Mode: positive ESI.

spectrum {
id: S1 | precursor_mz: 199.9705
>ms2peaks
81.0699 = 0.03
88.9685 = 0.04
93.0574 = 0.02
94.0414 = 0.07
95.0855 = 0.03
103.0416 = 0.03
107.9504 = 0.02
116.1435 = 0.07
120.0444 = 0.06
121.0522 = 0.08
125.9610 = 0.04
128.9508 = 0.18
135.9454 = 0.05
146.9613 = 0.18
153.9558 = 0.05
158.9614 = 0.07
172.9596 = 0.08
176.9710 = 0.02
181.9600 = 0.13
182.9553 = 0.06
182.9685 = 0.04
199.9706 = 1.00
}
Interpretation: Likely iron adduct ion: FeC5H8N2OS+. Confidence 0.95. Retention 7.8 min.

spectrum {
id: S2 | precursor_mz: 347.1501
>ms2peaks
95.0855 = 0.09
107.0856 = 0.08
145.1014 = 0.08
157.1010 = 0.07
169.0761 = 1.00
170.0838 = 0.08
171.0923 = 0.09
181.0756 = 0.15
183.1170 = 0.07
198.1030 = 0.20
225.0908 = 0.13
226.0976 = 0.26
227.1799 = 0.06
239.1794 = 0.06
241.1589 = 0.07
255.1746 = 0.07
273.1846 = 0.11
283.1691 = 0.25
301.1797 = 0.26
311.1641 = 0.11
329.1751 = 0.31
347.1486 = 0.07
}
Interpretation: Best ion formula, uncertain: C19H23O6+. May be an in-source fragment. Some main peaks are unassigned, so the spectrum may be mixed. Retention 8.9 min.

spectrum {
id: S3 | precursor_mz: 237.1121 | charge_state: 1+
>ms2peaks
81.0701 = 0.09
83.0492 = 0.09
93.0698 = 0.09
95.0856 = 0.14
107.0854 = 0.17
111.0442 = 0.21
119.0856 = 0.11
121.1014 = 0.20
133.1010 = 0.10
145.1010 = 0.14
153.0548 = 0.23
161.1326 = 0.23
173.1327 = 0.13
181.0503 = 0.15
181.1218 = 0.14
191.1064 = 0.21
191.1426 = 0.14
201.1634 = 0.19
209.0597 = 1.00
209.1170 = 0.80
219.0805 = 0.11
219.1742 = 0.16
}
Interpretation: Ion formula C13H17O4+; adduct and structure open. A better scan would help confirm this. Confidence 0.97. Retention 10.1 min.
Peak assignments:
209.1170 = C12H17O3+ (loss of CO)
191.1064 = C12H15O2+ (loss of CH2O2)
181.1218 = C11H17O2+ (loss of C2O2)
181.0503 = C9H9O4+ (loss of C4H8)
153.0548 = C8H9O3+ (loss of C5H8O)
145.1010 = C11H13+ (loss of C2H4O4)
133.1010 = C10H13+ (loss of C3H4O4)
121.1014 = C9H13+ (loss of C4H4O4)
119.0856 = C9H11+ (loss of C4H6O4)
111.0442 = C6H7O2+ (loss of C7H10O2)
107.0854 = C8H11+ (loss of C5H6O4)
95.0856 = C7H11+ (loss of C6H6O4)
93.0698 = C7H9+ (loss of C6H8O4)
83.0492 = C5H7O+ (loss of C8H10O3)
81.0701 = C6H9+ (loss of C7H8O4)

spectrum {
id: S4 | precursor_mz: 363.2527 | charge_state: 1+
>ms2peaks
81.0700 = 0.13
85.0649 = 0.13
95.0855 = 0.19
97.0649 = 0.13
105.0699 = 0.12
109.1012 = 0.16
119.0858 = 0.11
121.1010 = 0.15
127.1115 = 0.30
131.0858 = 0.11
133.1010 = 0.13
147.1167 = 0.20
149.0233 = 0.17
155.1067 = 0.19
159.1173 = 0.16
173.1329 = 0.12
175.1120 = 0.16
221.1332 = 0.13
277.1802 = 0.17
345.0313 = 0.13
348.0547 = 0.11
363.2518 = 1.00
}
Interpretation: Ion C22H35O4+, likely [M+H]+ of C22H34O4; structure open. Confidence 0.72. Retention 10.3 min.
Peak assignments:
363.2518 = precursor
277.1802 = C17H25O3+ (loss of C5H10O)
175.1120 = C12H15O+ (loss of C10H20O3)
173.1329 = C13H17+ (loss of C9H18O4)
159.1173 = C12H15+
155.1067 = C9H15O2+
149.0233 = C8H5O3+
147.1167 = C11H15+
133.1010 = C10H13+
131.0858 = C10H11+
127.1115 = C8H15O+
121.1010 = C9H13+
119.0858 = C9H11+
109.1012 = C8H13+
105.0699 = C8H9+
97.0649 = C6H9O+
95.0855 = C7H11+
85.0649 = C5H9O+
81.0700 = C6H9+

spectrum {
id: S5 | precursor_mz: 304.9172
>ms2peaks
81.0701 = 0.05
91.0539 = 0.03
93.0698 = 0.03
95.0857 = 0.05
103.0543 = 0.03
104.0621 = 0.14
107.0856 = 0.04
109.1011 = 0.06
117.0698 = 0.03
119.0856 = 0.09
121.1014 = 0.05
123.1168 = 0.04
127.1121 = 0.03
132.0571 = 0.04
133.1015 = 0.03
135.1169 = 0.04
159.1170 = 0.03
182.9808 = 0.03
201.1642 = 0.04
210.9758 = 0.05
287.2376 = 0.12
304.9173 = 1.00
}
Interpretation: Small ions: 103.0543 C8H7+, 95.0857 C7H11+, 93.0698 C7H9+, 91.0539 C7H7+, 81.0701 C6H9+. Often a marker: 91.0539 (benzyl or tropylium); isomers are possible. Formula: undetermined. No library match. Retention 10.9 min.

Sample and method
Source given for the study: environmental samples
Instrument: Q Exactive
Preparation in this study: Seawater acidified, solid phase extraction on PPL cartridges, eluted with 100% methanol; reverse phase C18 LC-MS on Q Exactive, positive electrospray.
Setting: AMZ
Latitude and longitude as deposited: 18.50 N, 108.50 W
Extract: solid phase extraction (PPL), methanol
Method: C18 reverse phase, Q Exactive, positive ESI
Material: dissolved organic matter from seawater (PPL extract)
Dataset: Lab ETNP 2017 and 2018
Tags: DOM, marine metabolomes
Accession: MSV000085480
